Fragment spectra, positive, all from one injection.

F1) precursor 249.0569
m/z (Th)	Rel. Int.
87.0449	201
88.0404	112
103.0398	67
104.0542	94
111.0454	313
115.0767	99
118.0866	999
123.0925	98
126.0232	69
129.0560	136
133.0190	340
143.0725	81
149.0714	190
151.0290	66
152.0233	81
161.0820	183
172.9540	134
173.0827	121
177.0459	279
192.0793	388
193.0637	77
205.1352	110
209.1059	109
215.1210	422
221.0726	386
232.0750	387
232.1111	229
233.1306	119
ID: Fragments with one fitting formula: 115.0767 C6H11O2+, 88.0404 C3H6NO2+. Observed at 0.7 min.

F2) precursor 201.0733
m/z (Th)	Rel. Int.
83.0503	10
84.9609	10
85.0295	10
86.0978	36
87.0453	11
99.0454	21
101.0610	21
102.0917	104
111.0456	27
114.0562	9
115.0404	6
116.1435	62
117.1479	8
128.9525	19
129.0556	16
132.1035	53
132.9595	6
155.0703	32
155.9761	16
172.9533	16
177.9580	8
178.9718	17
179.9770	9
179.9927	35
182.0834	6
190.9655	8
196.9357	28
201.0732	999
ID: Fragments with one fitting formula: 87.0453 C4H7O2+. Observed at 0.7 min.

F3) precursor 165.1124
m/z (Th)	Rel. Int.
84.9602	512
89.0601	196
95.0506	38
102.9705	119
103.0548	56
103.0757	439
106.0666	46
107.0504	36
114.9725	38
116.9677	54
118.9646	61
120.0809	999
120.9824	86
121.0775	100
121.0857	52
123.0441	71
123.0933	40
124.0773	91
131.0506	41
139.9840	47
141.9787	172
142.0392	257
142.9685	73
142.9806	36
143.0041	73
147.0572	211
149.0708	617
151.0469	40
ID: Fragments with one fitting formula: 120.0809 C8H10N+, 89.0601 C4H9O2+. Observed at 0.7 min.

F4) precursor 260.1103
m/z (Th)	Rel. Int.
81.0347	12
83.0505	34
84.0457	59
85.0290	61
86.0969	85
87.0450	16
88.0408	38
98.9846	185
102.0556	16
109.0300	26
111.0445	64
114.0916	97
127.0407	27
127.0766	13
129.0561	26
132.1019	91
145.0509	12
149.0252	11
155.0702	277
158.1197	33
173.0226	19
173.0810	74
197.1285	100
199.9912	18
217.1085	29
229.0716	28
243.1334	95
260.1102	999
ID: Fragments with one fitting formula: 102.0556 C4H8NO2+, 87.0450 C4H7O2+, 86.0969 C5H12N+. Observed at 0.7 min.

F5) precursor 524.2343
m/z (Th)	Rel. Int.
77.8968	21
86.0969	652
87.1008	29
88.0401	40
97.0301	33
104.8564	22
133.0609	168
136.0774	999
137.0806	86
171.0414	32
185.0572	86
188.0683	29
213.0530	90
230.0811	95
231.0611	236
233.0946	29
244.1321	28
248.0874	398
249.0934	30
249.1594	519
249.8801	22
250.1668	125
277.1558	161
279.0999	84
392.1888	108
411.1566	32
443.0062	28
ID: Composition C23H34N5O9+; not identified further. Class: Polypeptides. (p = 1.00). Observed at 0.7 min.
Assigned peaks: 392.1888 = C15H28N4O8+•; 279.0999 = C13H15N2O5+; 277.1558 = C15H21N2O3+; 249.1594 = C14H21N2O2+; 248.0874 = C8H14N3O6+; 231.0611 = C8H11N2O6+; 230.0811 = C13H12NO3+; 185.0572 = C7H9N2O4+; 133.0609 = C4H9N2O3+; 86.0969 = C5H12N+

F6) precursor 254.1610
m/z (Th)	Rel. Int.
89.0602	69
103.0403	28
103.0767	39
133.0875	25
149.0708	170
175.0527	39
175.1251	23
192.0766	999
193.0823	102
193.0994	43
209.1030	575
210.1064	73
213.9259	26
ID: Ion formula probably C10H24NO6+. The call may need more than this one scan. Some main peaks are unassigned, so the spectrum may be mixed. Observed at 0.8 min.

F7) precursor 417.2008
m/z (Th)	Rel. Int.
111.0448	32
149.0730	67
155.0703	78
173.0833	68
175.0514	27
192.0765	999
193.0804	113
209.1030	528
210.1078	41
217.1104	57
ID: Ion formula probably C18H25N8O4+. This ion alone may not settle the call. (p = 0.54). Observed at 0.8 min.
Assigned peaks: 209.1030 = C9H13N4O2+; 192.0765 = C9H10N3O2+

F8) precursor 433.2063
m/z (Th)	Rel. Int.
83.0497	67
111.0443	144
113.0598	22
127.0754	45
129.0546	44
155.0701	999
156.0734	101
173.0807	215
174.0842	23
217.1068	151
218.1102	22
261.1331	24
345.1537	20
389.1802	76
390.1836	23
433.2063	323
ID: [M+H]+ of C20H32O10; best candidate, uncertain: 1,4,7,14,17,20-hexaoxacyclohexacosane-8,13,21,26-tetrone, O=C1CCCCC(=O)OCCOCCOC(=O)CCCCC(=O)OCCOCCO1. Class: Carboxylic acids and derivatives. (p = 0.67). Observed at 0.8 min.
Assigned peaks: 433.2063 = precursor; 389.1802 = C18H29O9+ (loss of C2H4O); 217.1068 = C10H17O5+; 129.0546 = C6H9O3+; 127.0754 = C7H11O2+; 111.0443 = C6H7O2+; 83.0497 = C5H7O+
Possible structures for C20H32O10 [M+H]+ (probability): 1,4,7,14,17,20-hexaoxacyclohexacosane-8,13,21,26-tetrone, O=C1CCCCC(=O)OCCOCCOC(=O)CCCCC(=O)OCCOCCO1 0.67; other 0.33

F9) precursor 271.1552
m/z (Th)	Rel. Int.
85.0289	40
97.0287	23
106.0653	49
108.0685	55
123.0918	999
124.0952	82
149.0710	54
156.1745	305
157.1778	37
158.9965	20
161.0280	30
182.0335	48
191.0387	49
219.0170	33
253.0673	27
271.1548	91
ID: Ion formula probably C15H19N4O+. (p = 0.67). Observed at 0.8 min.
Assigned peaks: 271.1548 = precursor; 149.0710 = C8H9N2O+; 123.0918 = C7H11N2+; 106.0653 = C7H8N+
Possible structures for C15H18N4O [M+H]+ (probability): 1,3-bis(5-amino-2-methylphenyl)urea, Cc1ccc(N)cc1NC(=O)Nc1cc(N)ccc1C 0.16; 1,3-bis(3-amino-4-methylphenyl)urea, Cc1ccc(NC(=O)Nc2ccc(C)c(N)c2)cc1N 0.06; other 0.78

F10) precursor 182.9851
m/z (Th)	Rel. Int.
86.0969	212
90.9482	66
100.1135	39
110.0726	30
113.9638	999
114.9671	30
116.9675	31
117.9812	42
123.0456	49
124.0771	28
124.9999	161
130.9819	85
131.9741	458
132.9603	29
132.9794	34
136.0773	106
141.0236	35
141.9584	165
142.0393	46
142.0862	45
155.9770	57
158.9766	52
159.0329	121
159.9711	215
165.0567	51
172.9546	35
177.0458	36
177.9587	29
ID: Reads as iron adduct ion (FeC5H7N2O2+). This scan alone may not settle the call. (p = 0.76). Observed at 0.8 min.

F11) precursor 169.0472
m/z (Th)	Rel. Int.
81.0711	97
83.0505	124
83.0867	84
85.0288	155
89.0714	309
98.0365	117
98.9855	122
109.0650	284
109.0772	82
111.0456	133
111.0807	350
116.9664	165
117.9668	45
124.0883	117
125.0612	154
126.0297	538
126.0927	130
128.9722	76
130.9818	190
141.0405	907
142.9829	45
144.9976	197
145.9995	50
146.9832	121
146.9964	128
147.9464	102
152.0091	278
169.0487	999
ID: Ion formula probably C6H10NaO4+. This scan alone may not settle the call. Observed at 0.8 min.

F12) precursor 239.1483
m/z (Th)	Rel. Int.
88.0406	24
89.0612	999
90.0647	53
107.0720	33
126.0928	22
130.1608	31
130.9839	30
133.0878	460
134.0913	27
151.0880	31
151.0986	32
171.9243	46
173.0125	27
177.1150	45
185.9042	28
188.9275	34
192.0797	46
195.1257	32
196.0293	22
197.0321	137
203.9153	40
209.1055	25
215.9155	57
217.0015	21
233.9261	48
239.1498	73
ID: Composition C10H23O6+; not identified further. This scan alone may not settle the call. Some main peaks are unassigned, so the spectrum may be mixed. Observed at 0.8 min.

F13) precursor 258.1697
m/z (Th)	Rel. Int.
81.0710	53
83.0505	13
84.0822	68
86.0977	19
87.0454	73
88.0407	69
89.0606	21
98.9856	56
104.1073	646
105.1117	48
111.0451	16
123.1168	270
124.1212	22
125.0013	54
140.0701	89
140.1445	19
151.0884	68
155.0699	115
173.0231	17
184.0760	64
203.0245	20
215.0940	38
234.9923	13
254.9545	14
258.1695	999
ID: Ion formula probably C13H24NO4+. This scan alone may not settle the call. (p = 0.71). Observed at 0.9 min.
Assigned peaks: 258.1695 = precursor; 140.0701 = C7H10NO2+; 123.1168 = C9H15+; 104.1073 = C5H14NO+; 81.0710 = C6H9+

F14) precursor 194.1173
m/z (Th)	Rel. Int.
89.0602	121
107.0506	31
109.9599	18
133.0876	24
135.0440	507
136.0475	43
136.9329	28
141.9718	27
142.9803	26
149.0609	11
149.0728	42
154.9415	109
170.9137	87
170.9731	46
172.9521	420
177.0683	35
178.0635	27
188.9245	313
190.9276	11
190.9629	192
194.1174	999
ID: Composition C11H16NO2+; not identified further. This scan alone may not settle the call. Observed at 0.9 min.

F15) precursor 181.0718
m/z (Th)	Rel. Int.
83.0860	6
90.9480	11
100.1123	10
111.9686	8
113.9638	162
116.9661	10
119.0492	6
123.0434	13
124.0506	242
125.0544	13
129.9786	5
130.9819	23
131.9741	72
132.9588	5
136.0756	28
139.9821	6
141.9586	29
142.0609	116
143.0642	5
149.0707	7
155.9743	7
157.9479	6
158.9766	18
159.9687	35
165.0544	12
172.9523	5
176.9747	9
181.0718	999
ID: [M+H]+ of C7H8N4O2, probably Theophylline, Cn1c(=O)c2[nH]cnc2n(C)c1=O. Class: Imidazopyrimidines. (p = 0.83). Observed at 1.0 min.
Assigned peaks: 181.0718 = precursor; 142.0609 = C5H8N3O2+ (loss of C2HN); 136.0756 = C6H8N4+•; 124.0506 = C5H6N3O+ (loss of C2H3NO)
Possible structures for C7H8N4O2 [M+H]+ (probability): Theophylline, Cn1c(=O)c2[nH]cnc2n(C)c1=O 0.83; Paraxanthine, Cn1c(O)nc2ncn(C)c2c1=O 0.07; other 0.10

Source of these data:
Organism or sample type: Homo sapiens
MS platform: Q Exactive
Preparation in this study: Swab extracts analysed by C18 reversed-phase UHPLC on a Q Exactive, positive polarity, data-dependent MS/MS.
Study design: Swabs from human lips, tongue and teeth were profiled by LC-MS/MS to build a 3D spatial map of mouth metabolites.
Material: mouth swab
Method: C18 RP-UHPLC, Q Exactive, positive mode
Title: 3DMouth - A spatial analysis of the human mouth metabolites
